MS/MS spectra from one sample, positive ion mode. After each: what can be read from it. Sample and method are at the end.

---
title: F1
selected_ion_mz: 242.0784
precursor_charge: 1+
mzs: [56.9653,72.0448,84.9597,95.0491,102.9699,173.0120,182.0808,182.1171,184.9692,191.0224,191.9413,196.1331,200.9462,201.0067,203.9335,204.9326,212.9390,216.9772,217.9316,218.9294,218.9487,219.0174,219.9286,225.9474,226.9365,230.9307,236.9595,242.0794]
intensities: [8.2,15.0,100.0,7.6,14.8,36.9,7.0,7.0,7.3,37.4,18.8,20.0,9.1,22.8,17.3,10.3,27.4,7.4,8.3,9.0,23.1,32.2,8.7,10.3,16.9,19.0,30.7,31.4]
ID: Small ions: 95.0491 C6H7O+, 72.0448 C3H6NO+. Formula: undetermined. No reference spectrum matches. Elutes at 2.1 min.

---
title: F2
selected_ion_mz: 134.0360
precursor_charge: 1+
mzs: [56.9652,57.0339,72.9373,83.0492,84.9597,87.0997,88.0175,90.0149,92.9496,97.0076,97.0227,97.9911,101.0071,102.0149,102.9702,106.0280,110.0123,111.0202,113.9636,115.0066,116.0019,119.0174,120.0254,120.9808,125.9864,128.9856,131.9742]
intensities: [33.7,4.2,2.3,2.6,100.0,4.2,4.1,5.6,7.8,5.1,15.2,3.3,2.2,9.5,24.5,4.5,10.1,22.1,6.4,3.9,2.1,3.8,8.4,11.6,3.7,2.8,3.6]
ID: Probably not a sample metabolite as such: calcium adduct ion, CaC2H10N2O2+. (p = 0.78). Elutes at 2.2 min.

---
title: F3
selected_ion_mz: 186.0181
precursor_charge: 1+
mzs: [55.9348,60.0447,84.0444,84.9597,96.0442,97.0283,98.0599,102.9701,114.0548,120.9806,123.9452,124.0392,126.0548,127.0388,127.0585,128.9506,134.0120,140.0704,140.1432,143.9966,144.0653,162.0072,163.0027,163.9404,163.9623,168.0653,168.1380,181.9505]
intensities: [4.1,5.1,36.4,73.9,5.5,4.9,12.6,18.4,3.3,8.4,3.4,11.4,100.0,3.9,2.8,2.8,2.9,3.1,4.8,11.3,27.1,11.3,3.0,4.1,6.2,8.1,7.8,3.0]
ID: Small ions: 124.0392 C6H6NO2+, 60.0447 C2H6NO+. Formula: undetermined. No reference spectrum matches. Elutes at 2.4 min.

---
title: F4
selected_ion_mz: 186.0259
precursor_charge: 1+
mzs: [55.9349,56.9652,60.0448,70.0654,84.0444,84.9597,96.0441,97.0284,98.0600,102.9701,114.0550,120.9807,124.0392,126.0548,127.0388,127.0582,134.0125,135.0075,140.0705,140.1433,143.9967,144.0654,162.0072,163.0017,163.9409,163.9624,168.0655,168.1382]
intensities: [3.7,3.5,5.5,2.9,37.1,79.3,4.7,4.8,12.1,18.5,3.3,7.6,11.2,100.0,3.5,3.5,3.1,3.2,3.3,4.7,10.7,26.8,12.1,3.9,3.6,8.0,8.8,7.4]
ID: Formula: undetermined. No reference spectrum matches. Elutes at 2.6 min.

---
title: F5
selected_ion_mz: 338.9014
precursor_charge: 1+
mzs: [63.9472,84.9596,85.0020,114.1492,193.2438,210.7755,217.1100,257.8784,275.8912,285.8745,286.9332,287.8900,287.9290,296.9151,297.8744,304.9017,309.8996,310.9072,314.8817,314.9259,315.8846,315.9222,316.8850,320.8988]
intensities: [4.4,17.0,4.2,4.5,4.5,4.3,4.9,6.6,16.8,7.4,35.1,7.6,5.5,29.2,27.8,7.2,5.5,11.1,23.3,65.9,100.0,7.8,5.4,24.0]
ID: Reads as inorganic or metal-containing ion. (p = 0.80). Elutes at 2.7 min.

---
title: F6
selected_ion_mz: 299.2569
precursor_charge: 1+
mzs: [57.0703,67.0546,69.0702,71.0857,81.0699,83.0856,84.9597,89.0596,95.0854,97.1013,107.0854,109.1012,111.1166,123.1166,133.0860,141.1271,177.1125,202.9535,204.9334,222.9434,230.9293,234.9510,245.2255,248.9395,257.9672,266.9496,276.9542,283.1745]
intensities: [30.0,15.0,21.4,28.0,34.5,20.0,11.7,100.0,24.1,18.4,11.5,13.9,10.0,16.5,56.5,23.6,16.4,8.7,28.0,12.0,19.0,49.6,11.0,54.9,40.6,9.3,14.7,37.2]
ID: Best ion formula, uncertain: C18H35O3+. Possibly formed in the source. (p = 0.85). Elutes at 2.7 min.
Annotated peaks: 245.2255 C18H29+ (loss of 3 H2O); 141.1271 C9H17O+; 123.1166 C9H15+; 111.1166 C8H15+; 109.1012 C8H13+; 107.0854 C8H11+; 97.1013 C7H13+; 95.0854 C7H11+; 83.0856 C6H11+; 81.0699 C6H9+; 71.0857 C5H11+; 69.0702 C5H9+; 67.0546 C5H7+; 57.0703 C4H9+

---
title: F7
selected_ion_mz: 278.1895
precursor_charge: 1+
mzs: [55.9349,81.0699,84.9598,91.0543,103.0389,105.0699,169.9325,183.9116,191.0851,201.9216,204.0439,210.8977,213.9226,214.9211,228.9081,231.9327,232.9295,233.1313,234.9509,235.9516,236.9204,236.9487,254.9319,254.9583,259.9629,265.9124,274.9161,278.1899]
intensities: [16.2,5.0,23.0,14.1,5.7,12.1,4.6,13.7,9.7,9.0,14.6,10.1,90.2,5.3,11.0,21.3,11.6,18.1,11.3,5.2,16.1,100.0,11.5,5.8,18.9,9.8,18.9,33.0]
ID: Neutral losses: C2H7N to 233.1313. Small ions: 105.0699 C8H9+, 91.0543 C7H7+, 81.0699 C6H9+. Formula: undetermined. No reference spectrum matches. Elutes at 3.0 min.

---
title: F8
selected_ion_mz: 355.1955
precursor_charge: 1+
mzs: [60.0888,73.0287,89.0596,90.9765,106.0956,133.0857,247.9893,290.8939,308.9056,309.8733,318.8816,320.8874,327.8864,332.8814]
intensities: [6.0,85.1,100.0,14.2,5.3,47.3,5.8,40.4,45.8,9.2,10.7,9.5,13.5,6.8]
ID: Likely formula C15H30O9 ([M+H]+, ion C15H31O9+). (p = 0.74). Elutes at 4.1 min.
Structure candidates for C15H30O9 [M+H]+, most likely first: 0.27 O=C(O)CCOCCOCCOCCOCCOCCOCCO; 0.12 O=COCCOCCOCCOCCOCCOCCOCCO (in silico); 0.61 other
Annotated peaks: 133.0857 C6H13O3+; 89.0596 C4H9O2+; 73.0287 C3H5O2+

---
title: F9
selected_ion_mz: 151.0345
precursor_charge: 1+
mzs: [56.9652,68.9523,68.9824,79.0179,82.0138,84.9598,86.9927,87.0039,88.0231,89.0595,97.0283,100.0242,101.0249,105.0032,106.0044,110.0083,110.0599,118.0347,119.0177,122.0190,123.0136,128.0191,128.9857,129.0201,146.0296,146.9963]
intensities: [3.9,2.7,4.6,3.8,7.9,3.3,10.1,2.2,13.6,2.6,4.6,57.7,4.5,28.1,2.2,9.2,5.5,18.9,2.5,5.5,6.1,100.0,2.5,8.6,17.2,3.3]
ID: Probably not a sample metabolite as such: magnesium adduct ion, MgC5H7N2O2+. This scan alone may not settle the call. (p = 0.72). Elutes at 4.3 min.

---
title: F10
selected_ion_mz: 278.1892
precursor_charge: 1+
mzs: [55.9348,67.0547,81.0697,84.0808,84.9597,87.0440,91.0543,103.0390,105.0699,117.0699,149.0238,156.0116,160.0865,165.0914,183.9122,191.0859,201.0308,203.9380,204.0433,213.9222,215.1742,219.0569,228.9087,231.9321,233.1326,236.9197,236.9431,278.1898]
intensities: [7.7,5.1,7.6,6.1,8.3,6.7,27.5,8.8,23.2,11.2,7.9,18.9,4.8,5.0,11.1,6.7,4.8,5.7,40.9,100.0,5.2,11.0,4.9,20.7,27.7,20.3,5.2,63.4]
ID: Best ion formula, uncertain: C20H24N+. Much of the strong signal is not assigned to this ion. Elutes at 5.3 min.

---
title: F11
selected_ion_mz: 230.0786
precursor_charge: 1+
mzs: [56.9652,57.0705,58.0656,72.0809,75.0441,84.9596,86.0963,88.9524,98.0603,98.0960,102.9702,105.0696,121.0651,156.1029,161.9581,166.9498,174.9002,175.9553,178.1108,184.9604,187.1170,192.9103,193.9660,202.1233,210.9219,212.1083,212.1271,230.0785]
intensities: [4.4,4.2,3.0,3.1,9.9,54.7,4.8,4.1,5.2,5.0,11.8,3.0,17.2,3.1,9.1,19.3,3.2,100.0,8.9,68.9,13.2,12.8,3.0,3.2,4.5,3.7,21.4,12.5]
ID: Small ions: 121.0651 C8H9O+, 98.0603 C5H8NO+, 75.0441 C3H7O2+. Formula: undetermined. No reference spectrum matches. Elutes at 5.4 min.

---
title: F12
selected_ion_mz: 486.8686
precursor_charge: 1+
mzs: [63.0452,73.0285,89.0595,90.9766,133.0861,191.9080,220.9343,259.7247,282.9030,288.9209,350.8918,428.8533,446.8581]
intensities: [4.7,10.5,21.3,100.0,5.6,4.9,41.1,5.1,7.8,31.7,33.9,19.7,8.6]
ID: Reads as inorganic or metal-containing ion. (p = 0.80). Elutes at 5.6 min.

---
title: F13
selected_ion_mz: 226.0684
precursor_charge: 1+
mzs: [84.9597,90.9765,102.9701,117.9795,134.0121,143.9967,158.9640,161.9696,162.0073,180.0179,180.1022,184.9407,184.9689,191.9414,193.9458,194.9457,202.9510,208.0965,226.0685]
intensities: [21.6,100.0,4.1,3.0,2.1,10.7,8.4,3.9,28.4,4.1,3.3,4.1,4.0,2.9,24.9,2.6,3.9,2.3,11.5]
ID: Composition C8H13NNaO5+; not identified further. This ion alone may not settle the call. Much of the strong signal is not assigned to this ion. Elutes at 6.2 min.

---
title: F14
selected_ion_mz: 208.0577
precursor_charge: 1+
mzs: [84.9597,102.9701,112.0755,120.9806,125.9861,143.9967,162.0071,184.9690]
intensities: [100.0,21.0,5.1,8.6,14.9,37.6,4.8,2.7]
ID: Composition C8H11NNaO4+; not identified further. This ion alone may not settle the call. Much of the strong signal is not assigned to this ion. Elutes at 7.4 min.

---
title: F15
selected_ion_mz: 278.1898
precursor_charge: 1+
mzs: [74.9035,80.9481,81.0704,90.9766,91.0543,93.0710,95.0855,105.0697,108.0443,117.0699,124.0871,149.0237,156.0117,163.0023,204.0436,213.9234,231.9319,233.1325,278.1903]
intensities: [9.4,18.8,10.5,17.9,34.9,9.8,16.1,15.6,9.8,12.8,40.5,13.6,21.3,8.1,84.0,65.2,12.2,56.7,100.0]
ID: Composition C20H24N+; not identified further. Elutes at 7.5 min.

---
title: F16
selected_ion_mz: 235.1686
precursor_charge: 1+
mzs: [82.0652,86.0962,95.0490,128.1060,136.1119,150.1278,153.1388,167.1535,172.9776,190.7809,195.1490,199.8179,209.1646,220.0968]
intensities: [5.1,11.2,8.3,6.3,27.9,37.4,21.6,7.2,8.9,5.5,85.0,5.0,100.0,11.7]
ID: Small ions: 167.1535 C10H19N2+, 86.0962 C5H12N+. Formula: undetermined. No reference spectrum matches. Elutes at 8.2 min.

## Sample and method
Instrument: Q Exactive
Study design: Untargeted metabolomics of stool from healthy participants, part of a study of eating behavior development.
Run type: blank
Method: C18 RP-UHPLC, Q Exactive, positive mode
Study: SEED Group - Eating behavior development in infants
Keywords: Metabolomics
